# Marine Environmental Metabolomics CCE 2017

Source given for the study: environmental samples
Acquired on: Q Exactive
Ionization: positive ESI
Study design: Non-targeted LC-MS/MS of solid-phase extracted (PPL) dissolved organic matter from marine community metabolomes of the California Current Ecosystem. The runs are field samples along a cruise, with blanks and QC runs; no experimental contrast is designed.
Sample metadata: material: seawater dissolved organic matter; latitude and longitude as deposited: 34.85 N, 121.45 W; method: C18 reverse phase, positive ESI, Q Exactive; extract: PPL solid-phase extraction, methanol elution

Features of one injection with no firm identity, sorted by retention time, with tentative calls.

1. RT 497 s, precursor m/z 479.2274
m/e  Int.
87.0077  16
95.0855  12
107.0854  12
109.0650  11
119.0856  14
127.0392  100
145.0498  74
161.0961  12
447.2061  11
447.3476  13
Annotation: Fragments with one fitting formula: 119.0856 C9H11+, 107.0854 C8H11+, 95.0855 C7H11+, 87.0077 C3H3O3+. No confident formula. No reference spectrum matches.

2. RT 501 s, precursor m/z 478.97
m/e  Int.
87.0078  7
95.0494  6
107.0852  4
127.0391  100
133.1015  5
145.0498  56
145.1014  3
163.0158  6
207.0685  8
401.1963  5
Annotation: Fragments with one fitting formula: 133.1015 C10H13+, 87.0078 C3H3O3+. No confident formula. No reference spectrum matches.

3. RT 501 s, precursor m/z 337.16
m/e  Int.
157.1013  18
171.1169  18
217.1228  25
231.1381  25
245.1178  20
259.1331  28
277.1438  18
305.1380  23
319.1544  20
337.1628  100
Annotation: Probably not a sample metabolite as such: calcium adduct ion, CaC13H31NO4S+. (p = 0.62)

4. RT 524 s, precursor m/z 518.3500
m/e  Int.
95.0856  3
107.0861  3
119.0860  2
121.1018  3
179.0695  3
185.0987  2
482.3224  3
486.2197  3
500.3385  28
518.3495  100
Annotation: Fragments with one fitting formula: 121.1018 C9H13+, 119.0860 C9H11+, 107.0861 C8H11+, 95.0856 C7H11+. No confident formula. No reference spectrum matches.

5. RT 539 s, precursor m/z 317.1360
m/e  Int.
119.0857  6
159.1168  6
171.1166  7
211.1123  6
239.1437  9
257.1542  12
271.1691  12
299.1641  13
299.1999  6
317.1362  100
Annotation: Fragments with one fitting formula: 171.1166 C13H15+, 159.1168 C12H15+, 119.0857 C9H11+. No confident formula. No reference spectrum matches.

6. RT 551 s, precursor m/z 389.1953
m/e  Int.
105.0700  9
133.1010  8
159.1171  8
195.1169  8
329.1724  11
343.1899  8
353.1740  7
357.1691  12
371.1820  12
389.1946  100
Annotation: Fragments with one fitting formula: 159.1171 C12H15+, 133.1010 C10H13+, 105.0700 C8H9+. No confident formula. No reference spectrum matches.

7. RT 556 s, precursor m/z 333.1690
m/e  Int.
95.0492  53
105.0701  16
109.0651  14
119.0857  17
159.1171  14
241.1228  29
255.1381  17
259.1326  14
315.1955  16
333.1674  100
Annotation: Fragments with one fitting formula: 159.1171 C12H15+, 119.0857 C9H11+, 105.0701 C8H9+. No confident formula. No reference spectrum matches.

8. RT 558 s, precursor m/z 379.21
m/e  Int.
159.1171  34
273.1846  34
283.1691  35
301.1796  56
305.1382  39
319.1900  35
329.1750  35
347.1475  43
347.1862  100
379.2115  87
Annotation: Fragments with one fitting formula: 159.1171 C12H15+. No confident formula. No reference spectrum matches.

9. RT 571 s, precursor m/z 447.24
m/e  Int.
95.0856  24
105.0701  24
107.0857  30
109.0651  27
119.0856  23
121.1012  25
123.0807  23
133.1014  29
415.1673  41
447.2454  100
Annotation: Fragments with one fitting formula: 133.1014 C10H13+, 121.1012 C9H13+, 119.0856 C9H11+, 109.0651 C7H9O+, 107.0857 C8H11+, 105.0701 C8H9+, 95.0856 C7H11+. No confident formula. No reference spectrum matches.

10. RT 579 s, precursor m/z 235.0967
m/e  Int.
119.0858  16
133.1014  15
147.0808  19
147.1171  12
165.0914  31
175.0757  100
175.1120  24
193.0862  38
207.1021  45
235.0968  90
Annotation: Fragments with one fitting formula: 147.1171 C11H15+, 133.1014 C10H13+, 119.0858 C9H11+. No confident formula. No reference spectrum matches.

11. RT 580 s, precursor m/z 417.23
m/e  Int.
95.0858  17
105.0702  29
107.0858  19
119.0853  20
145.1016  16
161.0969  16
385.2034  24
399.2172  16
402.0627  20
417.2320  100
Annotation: Fragments with one fitting formula: 119.0853 C9H11+, 107.0858 C8H11+, 105.0702 C8H9+, 95.0858 C7H11+. No confident formula. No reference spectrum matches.

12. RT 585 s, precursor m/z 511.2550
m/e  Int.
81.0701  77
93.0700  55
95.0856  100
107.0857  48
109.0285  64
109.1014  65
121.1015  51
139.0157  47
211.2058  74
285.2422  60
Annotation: Fragments with one fitting formula: 121.1015 C9H13+, 109.1014 C8H13+, 107.0857 C8H11+, 95.0856 C7H11+, 93.0700 C7H9+, 81.0701 C6H9+. No confident formula. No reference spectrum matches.

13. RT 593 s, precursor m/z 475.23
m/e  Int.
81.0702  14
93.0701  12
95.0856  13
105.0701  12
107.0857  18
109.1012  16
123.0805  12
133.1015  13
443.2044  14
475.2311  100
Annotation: Fragments with one fitting formula: 133.1015 C10H13+, 109.1012 C8H13+, 107.0857 C8H11+, 105.0701 C8H9+, 95.0856 C7H11+, 93.0701 C7H9+, 81.0702 C6H9+. No confident formula. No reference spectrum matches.

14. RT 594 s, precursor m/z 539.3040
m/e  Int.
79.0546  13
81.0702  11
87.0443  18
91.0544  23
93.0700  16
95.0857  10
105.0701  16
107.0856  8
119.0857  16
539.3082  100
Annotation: Fragments with one fitting formula: 119.0857 C9H11+, 107.0856 C8H11+, 105.0701 C8H9+, 95.0857 C7H11+, 93.0700 C7H9+, 91.0544 C7H7+, 87.0443 C4H7O2+, 81.0702 C6H9+, 79.0546 C6H7+. Often a marker: 91.0544 (benzyl or tropylium); isomers are possible. No confident formula. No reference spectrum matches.

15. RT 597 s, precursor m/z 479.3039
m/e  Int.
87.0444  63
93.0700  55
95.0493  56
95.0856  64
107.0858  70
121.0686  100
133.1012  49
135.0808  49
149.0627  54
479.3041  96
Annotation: Fragments with one fitting formula: 135.0808 C9H11O+, 133.1012 C10H13+, 107.0858 C8H11+, 95.0856 C7H11+, 93.0700 C7H9+, 87.0444 C4H7O2+. No confident formula. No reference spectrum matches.

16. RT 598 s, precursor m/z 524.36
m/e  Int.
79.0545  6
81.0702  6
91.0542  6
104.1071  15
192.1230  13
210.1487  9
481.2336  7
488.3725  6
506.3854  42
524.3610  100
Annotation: Fragments with one fitting formula: 104.1071 C5H14NO+, 91.0542 C7H7+, 81.0702 C6H9+, 79.0545 C6H7+. Often a marker: 104.1071 (choline); isomers are possible. No confident formula. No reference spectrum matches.

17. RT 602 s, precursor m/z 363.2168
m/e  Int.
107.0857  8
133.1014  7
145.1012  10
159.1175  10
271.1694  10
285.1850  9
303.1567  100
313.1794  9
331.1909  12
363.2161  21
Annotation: Fragments with one fitting formula: 159.1175 C12H15+, 133.1014 C10H13+, 107.0857 C8H11+. No confident formula. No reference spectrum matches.

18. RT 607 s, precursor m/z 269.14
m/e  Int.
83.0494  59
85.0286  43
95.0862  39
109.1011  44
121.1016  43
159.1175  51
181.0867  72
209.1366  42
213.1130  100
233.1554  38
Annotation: Fragments with one fitting formula: 159.1175 C12H15+, 121.1016 C9H13+, 109.1011 C8H13+, 95.0862 C7H11+, 85.0286 C4H5O2+. No confident formula. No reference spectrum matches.

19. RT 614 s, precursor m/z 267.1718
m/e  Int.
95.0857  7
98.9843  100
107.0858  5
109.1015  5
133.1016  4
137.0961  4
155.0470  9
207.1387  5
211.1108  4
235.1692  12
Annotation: Fragments with one fitting formula: 95.0857 C7H11+. No confident formula. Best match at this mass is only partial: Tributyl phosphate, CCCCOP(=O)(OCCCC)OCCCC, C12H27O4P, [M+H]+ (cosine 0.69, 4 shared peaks).

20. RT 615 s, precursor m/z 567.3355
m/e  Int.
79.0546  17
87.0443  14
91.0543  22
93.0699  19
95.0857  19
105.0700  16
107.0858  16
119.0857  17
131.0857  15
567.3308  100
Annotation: Fragments with one fitting formula: 131.0857 C10H11+, 119.0857 C9H11+, 107.0858 C8H11+, 105.0700 C8H9+, 95.0857 C7H11+, 93.0699 C7H9+, 91.0543 C7H7+, 87.0443 C4H7O2+, 79.0546 C6H7+. Often a marker: 91.0543 (benzyl or tropylium); isomers are possible. No confident formula. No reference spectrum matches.

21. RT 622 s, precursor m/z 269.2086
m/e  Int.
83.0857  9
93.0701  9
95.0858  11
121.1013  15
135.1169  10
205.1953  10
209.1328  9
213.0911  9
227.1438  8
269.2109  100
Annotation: No confident formula. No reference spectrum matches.

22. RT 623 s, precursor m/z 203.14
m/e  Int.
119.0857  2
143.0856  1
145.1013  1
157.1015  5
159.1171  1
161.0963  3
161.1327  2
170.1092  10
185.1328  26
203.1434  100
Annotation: Fragments with one fitting formula: 161.1327 C12H17+. No confident formula. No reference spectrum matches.

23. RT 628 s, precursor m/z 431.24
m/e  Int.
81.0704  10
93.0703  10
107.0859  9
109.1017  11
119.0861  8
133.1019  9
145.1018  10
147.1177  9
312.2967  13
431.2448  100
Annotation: Fragments with one fitting formula: 147.1177 C11H15+, 133.1019 C10H13+, 119.0861 C9H11+, 109.1017 C8H13+, 107.0859 C8H11+, 93.0703 C7H9+, 81.0704 C6H9+. No confident formula. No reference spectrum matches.

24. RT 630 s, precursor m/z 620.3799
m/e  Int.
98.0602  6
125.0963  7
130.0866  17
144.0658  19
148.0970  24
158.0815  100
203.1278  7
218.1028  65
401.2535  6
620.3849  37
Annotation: Fragments with one fitting formula: 148.0970 C6H14NO3+, 144.0658 C6H10NO3+. No confident formula. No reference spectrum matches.

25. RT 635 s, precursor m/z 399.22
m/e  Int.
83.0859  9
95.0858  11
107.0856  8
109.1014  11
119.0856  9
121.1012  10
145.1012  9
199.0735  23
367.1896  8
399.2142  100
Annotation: Fragments with one fitting formula: 121.1012 C9H13+, 119.0856 C9H11+, 109.1014 C8H13+, 107.0856 C8H11+, 95.0858 C7H11+, 83.0859 C6H11+. No confident formula. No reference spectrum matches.

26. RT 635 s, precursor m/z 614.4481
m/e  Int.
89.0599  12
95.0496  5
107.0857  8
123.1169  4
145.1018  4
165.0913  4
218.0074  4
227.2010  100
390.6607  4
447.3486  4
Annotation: Fragments with one fitting formula: 107.0857 C8H11+, 89.0599 C4H9O2+. No confident formula. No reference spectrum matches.

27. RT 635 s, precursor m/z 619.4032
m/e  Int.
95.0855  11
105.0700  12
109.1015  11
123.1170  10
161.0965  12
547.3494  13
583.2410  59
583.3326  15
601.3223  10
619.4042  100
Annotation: Fragments with one fitting formula: 123.1170 C9H15+, 109.1015 C8H13+, 105.0700 C8H9+, 95.0855 C7H11+. No confident formula. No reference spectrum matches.

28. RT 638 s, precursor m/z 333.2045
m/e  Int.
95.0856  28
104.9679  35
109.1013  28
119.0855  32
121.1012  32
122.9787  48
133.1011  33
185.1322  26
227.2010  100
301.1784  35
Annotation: Fragments with one fitting formula: 133.1011 C10H13+, 121.1012 C9H13+, 119.0855 C9H11+, 109.1013 C8H13+, 95.0856 C7H11+. No confident formula. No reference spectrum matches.

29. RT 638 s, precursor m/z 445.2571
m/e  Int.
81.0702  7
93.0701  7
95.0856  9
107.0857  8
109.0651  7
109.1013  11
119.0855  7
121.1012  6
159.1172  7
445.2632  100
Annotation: Fragments with one fitting formula: 159.1172 C12H15+, 121.1012 C9H13+, 119.0855 C9H11+, 109.1013 C8H13+, 107.0857 C8H11+, 95.0856 C7H11+, 93.0701 C7H9+, 81.0702 C6H9+. No confident formula. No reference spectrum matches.

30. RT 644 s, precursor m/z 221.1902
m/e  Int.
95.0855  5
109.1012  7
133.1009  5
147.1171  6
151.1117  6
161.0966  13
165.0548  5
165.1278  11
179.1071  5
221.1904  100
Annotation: Fragments with one fitting formula: 165.1278 C11H17O+, 147.1171 C11H15+, 133.1009 C10H13+, 109.1012 C8H13+, 95.0855 C7H11+. No confident formula. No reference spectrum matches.
